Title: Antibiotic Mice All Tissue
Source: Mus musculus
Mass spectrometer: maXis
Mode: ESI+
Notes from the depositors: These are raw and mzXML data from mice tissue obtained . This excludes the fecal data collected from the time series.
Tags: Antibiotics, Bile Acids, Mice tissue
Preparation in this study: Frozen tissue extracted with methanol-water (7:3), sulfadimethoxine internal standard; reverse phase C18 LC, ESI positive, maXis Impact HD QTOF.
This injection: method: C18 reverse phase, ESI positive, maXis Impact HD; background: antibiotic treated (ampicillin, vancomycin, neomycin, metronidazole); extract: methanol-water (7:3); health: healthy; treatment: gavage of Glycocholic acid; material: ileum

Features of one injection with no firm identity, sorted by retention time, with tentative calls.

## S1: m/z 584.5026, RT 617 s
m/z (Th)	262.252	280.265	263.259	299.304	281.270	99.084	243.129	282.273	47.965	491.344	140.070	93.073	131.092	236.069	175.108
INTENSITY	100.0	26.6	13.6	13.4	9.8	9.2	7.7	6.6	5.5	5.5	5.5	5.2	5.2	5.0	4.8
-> Tentatively the lipid Cer 38:6;O2 (C38H65NO3, [M+H]+). A better scan would help confirm this. Confidence 0.61.
Assigned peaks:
- 140.070 C7H10NO2+
- 262.252 C18H32N+
- 280.265 C18H34NO+

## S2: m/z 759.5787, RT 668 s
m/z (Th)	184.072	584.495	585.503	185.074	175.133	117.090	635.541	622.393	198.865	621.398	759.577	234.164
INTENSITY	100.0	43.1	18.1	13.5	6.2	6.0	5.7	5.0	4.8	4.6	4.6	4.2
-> Tentative composition C42H81NO8P+. What was isolated is the M+1 isotope of that ion. Confidence 0.51.

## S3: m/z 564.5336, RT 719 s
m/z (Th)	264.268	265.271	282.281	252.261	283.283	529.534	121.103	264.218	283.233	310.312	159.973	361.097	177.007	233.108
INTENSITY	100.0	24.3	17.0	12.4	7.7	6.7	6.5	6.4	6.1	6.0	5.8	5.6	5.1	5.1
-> C36H70NO3+; most likely C36H69NO3 as [M+H]+. No structure assigned. Class: Sphingolipids. Confidence 0.95.
Assigned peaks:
- 264.268 C18H34N+
- 282.281 C18H36NO+
- 310.312 C20H40NO+
